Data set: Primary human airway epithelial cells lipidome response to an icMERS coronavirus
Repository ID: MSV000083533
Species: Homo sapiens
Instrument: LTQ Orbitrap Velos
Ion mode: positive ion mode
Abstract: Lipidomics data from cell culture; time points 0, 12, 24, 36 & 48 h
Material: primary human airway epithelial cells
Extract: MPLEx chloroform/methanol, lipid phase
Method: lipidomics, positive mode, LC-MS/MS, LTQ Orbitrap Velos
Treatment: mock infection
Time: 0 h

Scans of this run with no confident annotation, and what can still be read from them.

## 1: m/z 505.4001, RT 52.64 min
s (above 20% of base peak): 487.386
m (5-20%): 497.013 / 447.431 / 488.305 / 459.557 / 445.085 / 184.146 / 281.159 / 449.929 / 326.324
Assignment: Ion formula probably C30H53N2O4+.

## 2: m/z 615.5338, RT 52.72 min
s (above 20% of base peak): 95.086 [C7H11+] / 93.070 [C7H9+] / 109.101 [C8H13+] / 107.086 [C8H11+] / 121.101 [C9H13+] / 91.054 [C7H7+] / 341.305 [C21H41O3+] / 327.290 [C20H39O3+] / 135.117 [C10H15+] / 97.101 [C7H13+]
Assignment: Ion formula probably C40H71O4+. Class: Glycerolipids. Confidence 0.87.

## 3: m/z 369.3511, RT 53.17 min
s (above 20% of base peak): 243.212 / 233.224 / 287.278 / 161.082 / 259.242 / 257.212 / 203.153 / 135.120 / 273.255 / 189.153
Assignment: Ion formula probably C27H45+. Some main peaks are unassigned, so the spectrum may be mixed.

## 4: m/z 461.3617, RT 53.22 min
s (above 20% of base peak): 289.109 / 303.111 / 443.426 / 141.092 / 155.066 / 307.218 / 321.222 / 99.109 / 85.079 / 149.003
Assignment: The ion is C29H49O4+. This scan alone may not settle the call. Some main peaks are unassigned, so the spectrum may be mixed.

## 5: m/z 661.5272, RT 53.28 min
s (above 20% of base peak): 502.499 [C34H64NO+] / 520.509 [C34H66NO2+] / 264.269 [C18H34N+] / 280.264 [C18H34NO+]
w (below 5%): 184.073 / 600.475 / 121.101 / 135.117 / 97.101 / 95.086
Assignment: Likely the lipid PE-Cer 34:1;O2 (C36H73N2O6P, [M+H]+). Confidence 0.83.

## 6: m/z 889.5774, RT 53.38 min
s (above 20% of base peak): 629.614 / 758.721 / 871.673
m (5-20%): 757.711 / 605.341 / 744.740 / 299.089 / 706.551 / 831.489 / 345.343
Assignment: Ion formula probably C47H86O13P+. This ion alone may not settle the call.

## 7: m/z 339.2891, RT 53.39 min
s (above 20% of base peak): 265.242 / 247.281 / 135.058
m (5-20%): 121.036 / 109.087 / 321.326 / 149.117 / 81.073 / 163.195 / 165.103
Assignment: The ion is C21H39O3+. This scan alone may not settle the call.

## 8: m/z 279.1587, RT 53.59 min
s (above 20% of base peak): 149.023 [C8H5O3+]
Assignment: Likely formula C16H22O4 ([M+H]+, ion C16H23O4+). Confidence 0.83.
Candidates for C16H22O4 [M+H]+, with the chance of each: Dibutyl phthalate, CCCCOC(=O)c1ccccc1C(=O)OCCCC (0.30); Diisobutyl phthalate, CC(C)COC(=O)c1ccccc1C(=O)OCC(C)C (0.07); Octyl hydrogen phthalate, CCCCCCCCOC(=O)c1ccccc1C(=O)O (0.06); other (0.57)

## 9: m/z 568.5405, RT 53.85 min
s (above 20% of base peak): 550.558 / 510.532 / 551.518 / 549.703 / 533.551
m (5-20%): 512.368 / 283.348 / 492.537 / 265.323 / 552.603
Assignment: Reads as inorganic or metal-containing ion. Confidence 0.65.

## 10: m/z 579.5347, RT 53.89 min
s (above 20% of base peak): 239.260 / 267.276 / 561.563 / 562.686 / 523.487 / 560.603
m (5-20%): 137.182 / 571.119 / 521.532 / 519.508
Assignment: The ion is C37H71O4+. This scan alone may not settle the call.

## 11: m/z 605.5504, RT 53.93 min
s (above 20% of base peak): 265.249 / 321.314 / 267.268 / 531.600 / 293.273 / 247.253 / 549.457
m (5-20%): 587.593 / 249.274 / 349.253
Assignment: Ion formula probably C39H73O4+.

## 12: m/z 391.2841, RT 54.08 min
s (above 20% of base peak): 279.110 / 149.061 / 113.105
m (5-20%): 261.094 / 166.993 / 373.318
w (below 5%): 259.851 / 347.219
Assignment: Ion formula probably C24H39O4+. Some main peaks are unassigned, so the spectrum may be mixed.

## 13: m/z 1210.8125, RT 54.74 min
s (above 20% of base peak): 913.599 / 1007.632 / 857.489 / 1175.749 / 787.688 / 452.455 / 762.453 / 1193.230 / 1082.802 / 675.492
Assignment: Likely formula C61H109N11O12 ([M+Na]+, ion C61H109N11NaO12+). Confidence 0.75.
Candidates for C61H109N11O12 [M+Na]+, with the chance of each: Cyclosporin B, CC=CCC(C)C(O)C1C(=O)NC(C)C(=O)N(C)CC(=O)N(C)C(CC(C)C)C(=O)NC(C(C)C)C(=O)N(C)C(CC(C)C)C(=O)NC(C)C(=O)NC(C)C(=O)N(C)C(CC(C)C)C(=O)N(C)C(CC(C)C)C(=O)N(C)C(C(C)C)C(=O)N1C (0.15); Cyclosporin E, CC=CCC(C)C(O)C1C(=O)NC(CC)C(=O)N(C)CC(=O)N(C)C(CC(C)C)C(=O)NC(C(C)C)C(=O)N(C)C(CC(C)C)C(=O)NC(C)C(=O)NC(C)C(=O)N(C)C(CC(C)C)C(=O)N(C)C(CC(C)C)C(=O)NC(C(C)C)C(=O)N1C (0.10); CC=CCC(C)C(O)C1C(O)=NC(CC)C(=O)N(C)CC(=O)N(C)C(CC(C)C)C(O)=NC(C(C)C)C(O)=NC(CC(C)C)C(O)=NC(C)C(O)=NC(C)C(=O)N(C)C(CC(C)C)C(=O)N(C)C(CC(C)C)C(=O)N(C)C(C(C)C)C(=O)N1C (0.08); cyclosporin A metabolite M21, CC=CCC(C)C(O)C1C(=O)NC(CC)C(=O)N(C)CC(=O)NC(CC(C)C)C(=O)NC(C(C)C)C(=O)N(C)C(CC(C)C)C(=O)NC(C)C(=O)NC(C)C(=O)N(C)C(CC(C)C)C(=O)N(C)C(CC(C)C)C(=O)N(C)C(C(C)C)C(=O)N1C (0.07); CC=CCC(C)C(O)C1C(=O)NC(CC)C(=O)N(C)CC(=O)N(C)C(CC(C)C)C(=O)NC(CC)C(=O)N(C)C(CC(C)C)C(=O)NC(C)C(=O)NC(C)C(=O)N(C)C(CC(C)C)C(=O)N(C)C(CC(C)C)C(=O)N(C)C(C(C)C)C(=O)N1C (0.03); other (0.57)

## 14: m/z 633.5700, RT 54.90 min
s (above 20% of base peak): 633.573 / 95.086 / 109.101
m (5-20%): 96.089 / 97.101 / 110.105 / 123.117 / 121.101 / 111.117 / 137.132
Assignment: Fragments with one fitting formula: 137.132 C10H17+, 123.117 C9H15+, 121.101 C9H13+, 111.117 C8H15+, 109.101 C8H13+, 97.101 C7H13+, 95.086 C7H11+. No confident formula. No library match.

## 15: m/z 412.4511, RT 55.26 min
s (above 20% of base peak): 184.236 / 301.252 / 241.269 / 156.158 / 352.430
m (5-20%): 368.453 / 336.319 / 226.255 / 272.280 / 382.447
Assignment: The ion is C27H58NO+. This scan alone may not settle the call. Some main peaks are unassigned, so the spectrum may be mixed.
